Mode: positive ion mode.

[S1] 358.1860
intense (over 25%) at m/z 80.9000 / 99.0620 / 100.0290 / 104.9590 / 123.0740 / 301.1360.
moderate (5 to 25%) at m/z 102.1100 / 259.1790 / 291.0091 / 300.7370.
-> Unknown. RT 488 s.

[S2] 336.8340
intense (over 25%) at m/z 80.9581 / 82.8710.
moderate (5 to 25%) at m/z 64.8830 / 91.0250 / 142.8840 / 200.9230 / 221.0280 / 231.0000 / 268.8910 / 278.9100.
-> Reads as inorganic or metal-containing ion. RT 489 s.

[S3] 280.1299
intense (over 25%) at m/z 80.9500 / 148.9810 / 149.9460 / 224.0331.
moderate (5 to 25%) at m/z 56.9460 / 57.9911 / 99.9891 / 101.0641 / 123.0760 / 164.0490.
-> Unassigned. RT 489 s.

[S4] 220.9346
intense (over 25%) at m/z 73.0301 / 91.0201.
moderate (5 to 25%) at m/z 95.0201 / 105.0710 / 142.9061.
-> Reads as siloxane background ion. A better scan would help confirm this. RT 489 s.

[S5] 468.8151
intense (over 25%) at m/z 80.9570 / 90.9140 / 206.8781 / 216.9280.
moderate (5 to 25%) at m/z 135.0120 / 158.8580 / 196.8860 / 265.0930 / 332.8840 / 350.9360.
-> Reads as inorganic or metal-containing ion. RT 489 s.

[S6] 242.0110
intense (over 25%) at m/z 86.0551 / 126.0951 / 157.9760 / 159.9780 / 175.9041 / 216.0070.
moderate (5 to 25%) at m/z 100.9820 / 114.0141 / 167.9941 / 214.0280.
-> Unassigned. RT 489 s.

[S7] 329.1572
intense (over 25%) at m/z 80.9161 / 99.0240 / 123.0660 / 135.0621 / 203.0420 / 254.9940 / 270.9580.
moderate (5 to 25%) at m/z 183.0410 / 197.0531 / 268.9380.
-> Not annotated. RT 490 s.

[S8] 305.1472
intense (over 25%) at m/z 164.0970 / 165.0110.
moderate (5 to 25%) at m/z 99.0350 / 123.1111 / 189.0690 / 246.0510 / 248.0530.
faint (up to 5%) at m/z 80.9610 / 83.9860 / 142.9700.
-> Ion formula C14H22N2NaO4+; adduct and structure open. A better scan would help confirm this. Some main peaks are unassigned, so the spectrum may be mixed. RT 490 s.

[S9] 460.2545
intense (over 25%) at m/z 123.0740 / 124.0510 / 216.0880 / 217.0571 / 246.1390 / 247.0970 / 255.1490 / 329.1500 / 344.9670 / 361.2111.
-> Tentative composition C22H38NO9+. A better scan would help confirm this. RT 490 s.

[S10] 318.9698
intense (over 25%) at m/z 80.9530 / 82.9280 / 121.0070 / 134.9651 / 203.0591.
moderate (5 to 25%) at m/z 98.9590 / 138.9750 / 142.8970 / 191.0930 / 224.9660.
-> Reads as inorganic or metal-containing ion. RT 490 s.

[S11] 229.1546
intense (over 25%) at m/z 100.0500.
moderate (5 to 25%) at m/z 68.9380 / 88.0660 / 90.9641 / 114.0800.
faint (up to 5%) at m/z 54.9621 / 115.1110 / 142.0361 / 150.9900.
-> Tentative composition C11H21N2O3+. A better scan would help confirm this. Some main peaks are unassigned, so the spectrum may be mixed. RT 490 s.

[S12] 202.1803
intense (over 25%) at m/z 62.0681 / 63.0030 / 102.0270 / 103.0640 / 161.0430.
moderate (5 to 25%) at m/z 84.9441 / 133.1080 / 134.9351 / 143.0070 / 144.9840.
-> Tentative composition C11H24NO2+. Some main peaks are unassigned, so the spectrum may be mixed. RT 490 s.

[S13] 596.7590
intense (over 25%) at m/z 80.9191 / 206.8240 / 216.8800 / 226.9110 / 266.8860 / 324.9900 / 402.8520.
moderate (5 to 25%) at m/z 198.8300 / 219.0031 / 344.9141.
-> Reads as inorganic or metal-containing ion. RT 490 s.

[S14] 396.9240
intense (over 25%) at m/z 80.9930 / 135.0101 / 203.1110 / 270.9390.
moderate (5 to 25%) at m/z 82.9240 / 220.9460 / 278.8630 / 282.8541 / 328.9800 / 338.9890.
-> Reads as inorganic or metal-containing ion. RT 490 s.

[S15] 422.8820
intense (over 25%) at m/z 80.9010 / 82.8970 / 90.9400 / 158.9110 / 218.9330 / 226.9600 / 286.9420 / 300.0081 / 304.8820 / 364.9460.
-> Reads as inorganic or metal-containing ion. RT 491 s.

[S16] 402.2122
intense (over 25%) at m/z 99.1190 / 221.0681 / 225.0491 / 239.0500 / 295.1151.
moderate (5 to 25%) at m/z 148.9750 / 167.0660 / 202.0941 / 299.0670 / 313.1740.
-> Tentative composition C19H32NO8+. A better scan would help confirm this. Some main peaks are unassigned, so the spectrum may be mixed. RT 491 s.

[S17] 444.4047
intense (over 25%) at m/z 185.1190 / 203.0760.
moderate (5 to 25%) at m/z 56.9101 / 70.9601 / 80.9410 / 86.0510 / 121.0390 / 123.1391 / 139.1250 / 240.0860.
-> Tentative composition C26H54NO4+. Some main peaks are unassigned, so the spectrum may be mixed. RT 491 s.

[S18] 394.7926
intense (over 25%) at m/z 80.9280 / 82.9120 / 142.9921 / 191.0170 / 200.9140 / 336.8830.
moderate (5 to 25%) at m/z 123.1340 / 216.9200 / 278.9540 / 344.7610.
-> Reads as inorganic or metal-containing ion. RT 491 s.

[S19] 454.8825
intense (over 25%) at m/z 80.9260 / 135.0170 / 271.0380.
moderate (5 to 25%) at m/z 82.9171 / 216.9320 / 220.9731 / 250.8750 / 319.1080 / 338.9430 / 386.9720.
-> Reads as inorganic or metal-containing ion. RT 491 s.

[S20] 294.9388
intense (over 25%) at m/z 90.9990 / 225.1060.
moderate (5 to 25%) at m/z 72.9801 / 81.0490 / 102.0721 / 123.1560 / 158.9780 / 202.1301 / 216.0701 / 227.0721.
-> Reads as salt cluster ion (C4O4F6Na3+). A better scan would help confirm this. RT 492 s.

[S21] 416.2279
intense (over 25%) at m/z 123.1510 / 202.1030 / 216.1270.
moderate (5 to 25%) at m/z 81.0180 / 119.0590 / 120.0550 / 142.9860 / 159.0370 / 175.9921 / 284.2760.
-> Ion formula C20H34NO8+; adduct and structure open. A better scan would help confirm this. Some main peaks are unassigned, so the spectrum may be mixed. RT 492 s.

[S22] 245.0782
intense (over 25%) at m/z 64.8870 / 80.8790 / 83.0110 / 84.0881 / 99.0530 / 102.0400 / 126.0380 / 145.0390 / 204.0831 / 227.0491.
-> Tentative composition C12H14NaO4+. A better scan would help confirm this. RT 492 s.

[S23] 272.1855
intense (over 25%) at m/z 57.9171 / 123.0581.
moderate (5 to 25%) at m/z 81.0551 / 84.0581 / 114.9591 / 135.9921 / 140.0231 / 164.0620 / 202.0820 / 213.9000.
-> Ion formula C14H26NO4+; adduct and structure open. A better scan would help confirm this. Some main peaks are unassigned, so the spectrum may be mixed. RT 492 s.

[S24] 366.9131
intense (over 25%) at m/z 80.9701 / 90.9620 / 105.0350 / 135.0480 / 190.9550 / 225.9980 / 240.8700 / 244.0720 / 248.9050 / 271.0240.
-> Reads as inorganic or metal-containing ion. RT 492 s.

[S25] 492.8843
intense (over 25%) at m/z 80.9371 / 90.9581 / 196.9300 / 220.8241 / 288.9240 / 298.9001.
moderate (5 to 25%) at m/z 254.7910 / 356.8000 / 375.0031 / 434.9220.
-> Reads as inorganic or metal-containing ion. RT 492 s.

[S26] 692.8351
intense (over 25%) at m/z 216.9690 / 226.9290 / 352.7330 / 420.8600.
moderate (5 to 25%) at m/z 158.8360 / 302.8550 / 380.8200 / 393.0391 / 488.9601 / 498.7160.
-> Reads as inorganic or metal-containing ion. RT 492 s.

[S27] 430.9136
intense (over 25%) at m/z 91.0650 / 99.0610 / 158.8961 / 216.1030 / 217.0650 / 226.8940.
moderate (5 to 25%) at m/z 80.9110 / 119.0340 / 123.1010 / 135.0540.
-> Reads as salt cluster ion (C6H6O12Na7+). A better scan would help confirm this. RT 493 s.

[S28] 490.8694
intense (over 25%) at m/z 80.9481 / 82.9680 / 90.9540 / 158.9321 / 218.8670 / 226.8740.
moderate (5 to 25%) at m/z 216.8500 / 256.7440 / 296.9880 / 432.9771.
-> Reads as inorganic or metal-containing ion. RT 493 s.

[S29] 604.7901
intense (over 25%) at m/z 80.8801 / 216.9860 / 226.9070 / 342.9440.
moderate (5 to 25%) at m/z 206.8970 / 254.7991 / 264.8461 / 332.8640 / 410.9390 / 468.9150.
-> Reads as inorganic or metal-containing ion. RT 493 s.

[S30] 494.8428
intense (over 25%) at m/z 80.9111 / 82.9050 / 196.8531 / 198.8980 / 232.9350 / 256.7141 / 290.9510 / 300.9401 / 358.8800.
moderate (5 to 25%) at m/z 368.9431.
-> Reads as inorganic or metal-containing ion. RT 493 s.

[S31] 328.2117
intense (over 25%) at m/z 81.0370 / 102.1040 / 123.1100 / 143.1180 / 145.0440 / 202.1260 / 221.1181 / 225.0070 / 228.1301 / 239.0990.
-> Tentative composition C17H30NO5+. A better scan would help confirm this. Some main peaks are unassigned, so the spectrum may be mixed. RT 493 s.

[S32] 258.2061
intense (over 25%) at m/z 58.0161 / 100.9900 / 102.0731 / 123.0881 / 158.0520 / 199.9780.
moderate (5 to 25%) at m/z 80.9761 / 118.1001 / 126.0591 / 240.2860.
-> Tentative composition C14H28NO3+. A better scan would help confirm this. Some main peaks are unassigned, so the spectrum may be mixed. RT 494 s.

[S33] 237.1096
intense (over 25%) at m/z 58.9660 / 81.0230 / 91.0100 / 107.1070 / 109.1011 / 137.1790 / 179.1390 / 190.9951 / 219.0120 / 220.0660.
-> No confident match or formula. RT 494 s.

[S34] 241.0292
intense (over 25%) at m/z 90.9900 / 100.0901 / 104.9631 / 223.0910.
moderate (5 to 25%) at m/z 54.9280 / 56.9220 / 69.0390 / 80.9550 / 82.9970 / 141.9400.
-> Tentative composition C12H10NaO2S+. This ion alone may not settle the call. Some main peaks are unassigned, so the spectrum may be mixed. RT 494 s.

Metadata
Organism or sample type: Homo sapiens
Instrument: Orbitrap Eclipse
Study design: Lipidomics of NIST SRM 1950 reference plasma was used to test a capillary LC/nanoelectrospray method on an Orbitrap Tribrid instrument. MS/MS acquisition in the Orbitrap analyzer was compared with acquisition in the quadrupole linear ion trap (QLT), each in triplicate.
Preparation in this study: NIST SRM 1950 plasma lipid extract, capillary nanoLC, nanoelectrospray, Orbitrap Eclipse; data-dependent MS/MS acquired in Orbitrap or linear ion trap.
This injection: material: plasma (NIST SRM 1950 reference material); method: MS/MS in quadrupole linear ion trap
Project: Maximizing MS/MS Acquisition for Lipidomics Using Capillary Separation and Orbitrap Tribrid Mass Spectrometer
Keywords: lipidomics, nanoLC, tribrid instrument
